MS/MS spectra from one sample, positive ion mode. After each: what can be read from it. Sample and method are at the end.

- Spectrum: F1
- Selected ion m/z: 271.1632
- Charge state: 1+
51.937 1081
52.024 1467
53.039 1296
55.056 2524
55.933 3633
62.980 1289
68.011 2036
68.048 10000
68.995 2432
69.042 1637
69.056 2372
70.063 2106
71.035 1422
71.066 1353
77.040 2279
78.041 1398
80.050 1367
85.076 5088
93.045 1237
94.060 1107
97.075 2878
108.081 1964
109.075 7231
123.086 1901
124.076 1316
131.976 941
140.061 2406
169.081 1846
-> Tentative formulas, best first: C13H23N2O4+ (64% of fragment height). Small ions: 108.081 C7H10N+, 85.076 C4H9N2+, 68.011 C3H2NO+, 53.039 C4H5+. tR 35 s.

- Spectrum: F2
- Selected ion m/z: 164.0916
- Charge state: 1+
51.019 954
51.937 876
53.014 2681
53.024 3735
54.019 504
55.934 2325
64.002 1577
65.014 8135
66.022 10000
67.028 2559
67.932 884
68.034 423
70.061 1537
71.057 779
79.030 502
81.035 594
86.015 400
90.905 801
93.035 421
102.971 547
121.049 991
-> [M+H]+ of C7H9N5, probably 6-dimethylaminopurine, CN(C)c1ncnc2nc[nH]c12. tR 35 s.
Structure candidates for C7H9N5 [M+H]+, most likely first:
  6-dimethylaminopurine, CN(C)c1ncnc2nc[nH]c12 82%
  none of these 18%
Annotated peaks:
  53.014: C2HN2+ loss of C5H9N3
  65.014: C3HN2+ loss of C4H9N3
  79.030: C4H3N2+ loss of C3H7N3
  121.049: C5H5N4+ loss of C2H5N

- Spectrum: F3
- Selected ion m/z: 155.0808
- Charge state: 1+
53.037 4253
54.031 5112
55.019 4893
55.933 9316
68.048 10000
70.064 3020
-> Likely formula C7H10N2O2 ([M+H]+, ion C7H11N2O2+). Much of the strong signal is not assigned to this ion. tR 35 s.

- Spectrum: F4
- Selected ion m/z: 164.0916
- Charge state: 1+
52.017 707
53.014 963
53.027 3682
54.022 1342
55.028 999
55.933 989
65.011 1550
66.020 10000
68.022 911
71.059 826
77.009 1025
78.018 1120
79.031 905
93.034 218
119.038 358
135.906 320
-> [M+H]+ of C7H9N5, probably 6-dimethylaminopurine, CN(C)c1ncnc2nc[nH]c12. tR 35 s.
Structure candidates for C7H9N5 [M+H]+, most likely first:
  6-dimethylaminopurine, CN(C)c1ncnc2nc[nH]c12 83%
  none of these 17%
Annotated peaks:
  52.017: C3H2N+ loss of C4H8N4
  53.014: C2HN2+ loss of C5H9N3
  55.028: C2H3N2+ loss of C5H7N3
  71.059: C3H7N2+ loss of C4H3N3

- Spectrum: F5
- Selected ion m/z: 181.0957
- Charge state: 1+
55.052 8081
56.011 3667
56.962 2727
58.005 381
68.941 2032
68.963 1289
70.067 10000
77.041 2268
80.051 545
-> Tentative composition C9H13N2O2+. A better scan would help confirm this. Much of the strong signal is not assigned to this ion. tR 37 s.

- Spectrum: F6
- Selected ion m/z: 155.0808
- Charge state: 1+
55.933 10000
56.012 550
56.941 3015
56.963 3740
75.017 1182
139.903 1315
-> Likely formula C7H10N2O2 ([M+H]+, ion C7H11N2O2+). Much of the strong signal is not assigned to this ion. tR 37 s.

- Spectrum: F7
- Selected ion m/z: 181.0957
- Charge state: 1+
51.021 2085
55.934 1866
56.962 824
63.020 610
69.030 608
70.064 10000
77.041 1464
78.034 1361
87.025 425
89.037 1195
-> Ion formula C9H13N2O2+; adduct and structure open. A better scan would help confirm this. tR 38 s.
Annotated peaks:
  70.064: C4H8N+ loss of C5H5NO2
  78.034: C5H4N+ loss of C4H9NO2
  89.037: C7H5+ loss of C2H8N2O2

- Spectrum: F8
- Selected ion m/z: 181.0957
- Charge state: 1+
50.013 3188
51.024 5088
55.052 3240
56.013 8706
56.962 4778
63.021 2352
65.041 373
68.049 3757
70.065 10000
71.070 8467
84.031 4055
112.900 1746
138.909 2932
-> Ion formula C9H13N2O2+; adduct and structure open. A better scan would help confirm this. tR 39 s.
Annotated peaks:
  51.024: C4H3+ loss of C5H10N2O2
  55.052: C4H7+ loss of C5H6N2O2
  56.013: C2H2NO+ loss of C7H11NO
  68.049: C4H6N+ loss of C5H7NO2
  70.065: C4H8N+ loss of C5H5NO2

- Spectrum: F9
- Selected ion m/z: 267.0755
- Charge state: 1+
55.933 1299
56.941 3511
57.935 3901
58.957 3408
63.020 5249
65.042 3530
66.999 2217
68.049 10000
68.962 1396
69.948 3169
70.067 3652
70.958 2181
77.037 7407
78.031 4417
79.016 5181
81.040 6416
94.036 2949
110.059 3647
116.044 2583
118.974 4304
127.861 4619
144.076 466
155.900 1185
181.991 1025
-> Tentative composition C15H11N2O3+. A better scan would help confirm this. Much of the strong signal is not assigned to this ion. tR 39 s.

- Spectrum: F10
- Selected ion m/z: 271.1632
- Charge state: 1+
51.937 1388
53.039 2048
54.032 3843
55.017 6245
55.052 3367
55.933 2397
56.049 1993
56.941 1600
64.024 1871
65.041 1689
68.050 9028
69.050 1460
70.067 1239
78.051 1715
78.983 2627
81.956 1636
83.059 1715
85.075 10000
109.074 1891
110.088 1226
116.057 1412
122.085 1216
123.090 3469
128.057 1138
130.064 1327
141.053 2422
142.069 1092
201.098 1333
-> Tentative formulas, best first: C13H23N2O4+ (58% of fragment height). Small ions: 85.075 C4H9N2+, 68.050 C4H6N+, 56.049 C3H6N+, 55.017 C3H3O+, 54.032 C3H4N+, 53.039 C4H5+. tR 46 s.

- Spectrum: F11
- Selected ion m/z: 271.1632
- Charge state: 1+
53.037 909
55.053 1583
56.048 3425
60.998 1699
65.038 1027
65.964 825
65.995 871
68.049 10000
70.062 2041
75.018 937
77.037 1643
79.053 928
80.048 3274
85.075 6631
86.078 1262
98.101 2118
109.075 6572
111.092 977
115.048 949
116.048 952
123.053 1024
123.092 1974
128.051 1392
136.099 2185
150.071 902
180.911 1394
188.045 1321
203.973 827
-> Tentative formulas, best first: C13H23N2O4+ (71% of fragment height). Small ions: 123.092 C7H11N2+, 115.048 C4H7N2O2+, 111.092 C6H11N2+, 85.075 C4H9N2+, 56.048 C3H6N+, 55.053 C4H7+. tR 47 s.

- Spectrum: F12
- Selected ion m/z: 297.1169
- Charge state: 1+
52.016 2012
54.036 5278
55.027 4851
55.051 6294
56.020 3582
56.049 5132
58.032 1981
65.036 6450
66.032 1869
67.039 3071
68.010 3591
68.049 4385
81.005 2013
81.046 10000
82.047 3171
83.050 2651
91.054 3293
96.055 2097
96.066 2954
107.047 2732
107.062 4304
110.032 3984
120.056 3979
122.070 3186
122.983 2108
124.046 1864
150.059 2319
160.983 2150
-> Small ions: 81.046 C4H5N2+, 68.049 C4H6N+, 56.049 C3H6N+, 55.027 C2H3N2+, 52.016 C3H2N+. tR 48 s.

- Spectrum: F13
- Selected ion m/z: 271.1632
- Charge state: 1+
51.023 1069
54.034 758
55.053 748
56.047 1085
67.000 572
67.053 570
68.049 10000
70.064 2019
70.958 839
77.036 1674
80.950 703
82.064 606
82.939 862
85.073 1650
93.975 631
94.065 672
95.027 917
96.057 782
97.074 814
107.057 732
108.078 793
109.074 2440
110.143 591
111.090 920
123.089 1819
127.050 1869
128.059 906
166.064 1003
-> Tentative formulas, best first: C13H23N2O4+ (61% of fragment height). Small ions: 94.065 C6H8N+, 70.064 C4H8N+, 55.053 C4H7+, 54.034 C3H4N+, 51.023 C4H3+. tR 48 s.

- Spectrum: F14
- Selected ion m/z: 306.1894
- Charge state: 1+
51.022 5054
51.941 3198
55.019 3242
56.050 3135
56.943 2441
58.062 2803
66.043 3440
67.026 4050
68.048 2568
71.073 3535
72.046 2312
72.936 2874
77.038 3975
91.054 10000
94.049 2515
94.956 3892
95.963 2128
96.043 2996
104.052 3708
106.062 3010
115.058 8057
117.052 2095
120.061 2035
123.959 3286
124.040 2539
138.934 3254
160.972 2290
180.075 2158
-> Small ions: 56.050 C3H6N+, 55.019 C3H3O+. tR 52 s.

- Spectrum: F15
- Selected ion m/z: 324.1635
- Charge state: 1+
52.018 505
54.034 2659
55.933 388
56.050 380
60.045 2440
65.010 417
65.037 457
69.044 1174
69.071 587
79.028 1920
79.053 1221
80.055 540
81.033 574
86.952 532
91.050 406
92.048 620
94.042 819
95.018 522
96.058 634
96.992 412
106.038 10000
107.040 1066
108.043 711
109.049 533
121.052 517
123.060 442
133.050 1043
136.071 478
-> Small ions: 69.071 C5H9+, 69.044 C3H5N2+, 60.045 C2H6NO+, 54.034 C3H4N+, 52.018 C3H2N+. tR 55 s.

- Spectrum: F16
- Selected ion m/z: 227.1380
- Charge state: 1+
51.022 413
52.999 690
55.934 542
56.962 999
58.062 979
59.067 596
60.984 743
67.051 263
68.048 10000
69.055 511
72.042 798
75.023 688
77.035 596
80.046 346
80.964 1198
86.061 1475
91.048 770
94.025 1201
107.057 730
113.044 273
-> Likely formula C11H18N2O3 ([M+H]+, ion C11H19N2O3+). A better scan would help confirm this. tR 58 s.
Structure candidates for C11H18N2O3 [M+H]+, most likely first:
  cyclo(L-Leu-L-4-Hyp), CC(C)CC1NC(=O)C2CC(O)CN2C1=O 7%
  CC(C)CC1NC(=O)C2C(O)CCN2C1=O 3%
  none of these 90%
Annotated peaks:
  51.022: C4H3+ loss of C7H16N2O3
  68.048: C4H6N+ loss of C7H13NO3
  86.061: C4H8NO+ loss of C7H11NO2
  91.048: C2H7N2O2+ loss of C9H12O

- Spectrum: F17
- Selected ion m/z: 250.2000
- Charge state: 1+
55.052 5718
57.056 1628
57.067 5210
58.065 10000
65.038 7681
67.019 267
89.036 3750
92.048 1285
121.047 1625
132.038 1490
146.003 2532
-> Tentative composition C12H28NO4+. This ion alone may not settle the call. tR 59 s.

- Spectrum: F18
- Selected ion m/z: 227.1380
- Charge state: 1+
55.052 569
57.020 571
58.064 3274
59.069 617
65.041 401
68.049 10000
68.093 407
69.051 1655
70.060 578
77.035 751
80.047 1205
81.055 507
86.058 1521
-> [M+H]+ of C11H18N2O3; a weak lead is cyclo(L-Leu-L-4-Hyp), CC(C)CC1NC(=O)C2CC(O)CN2C1=O or something close to it. Class: Carboxylic acids and derivatives. tR 61 s.
Structure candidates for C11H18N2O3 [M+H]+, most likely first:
  cyclo(L-Leu-L-4-Hyp), CC(C)CC1NC(=O)C2CC(O)CN2C1=O 22%
  CC(C)CC1NC(=O)C2C(O)CCN2C1=O 6%
  CCC(C)C1NC(=O)C2CC(O)CN2C1=O 4%
  CCC(C)C1NC(=O)C2C(O)CCN2C1=O 4%
  none of these 64%
Annotated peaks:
  55.052: C4H7+ loss of C7H12N2O3
  58.064: C3H8N+ loss of C8H11NO3
  68.049: C4H6N+ loss of C7H13NO3

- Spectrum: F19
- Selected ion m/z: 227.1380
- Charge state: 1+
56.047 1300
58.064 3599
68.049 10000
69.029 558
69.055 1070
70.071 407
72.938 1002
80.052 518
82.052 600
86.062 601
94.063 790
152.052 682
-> Likely formula C11H18N2O3 ([M+H]+, ion C11H19N2O3+). A better scan would help confirm this. tR 61 s.
Structure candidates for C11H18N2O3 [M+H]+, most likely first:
  CC(C)CC1NC(=O)C2C(O)CCN2C1=O 9%
  cyclo(L-Leu-L-4-Hyp), CC(C)CC1NC(=O)C2CC(O)CN2C1=O 8%
  CCC(C)C1NC(=O)C2C(O)CCN2C1=O 6%
  CCC(C)C1NC(=O)C2CC(O)CN2C1=O 3%
  none of these 74%
Annotated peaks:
  58.064: C3H8N+ loss of C8H11NO3
  68.049: C4H6N+ loss of C7H13NO3

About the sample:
Sample origin: Antarctic bacteria
Instrument: Agilent QTOF
Preparation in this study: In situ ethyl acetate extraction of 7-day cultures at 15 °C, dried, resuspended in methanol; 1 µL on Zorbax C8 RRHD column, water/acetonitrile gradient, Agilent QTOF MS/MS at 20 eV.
Medium: CGA
Title: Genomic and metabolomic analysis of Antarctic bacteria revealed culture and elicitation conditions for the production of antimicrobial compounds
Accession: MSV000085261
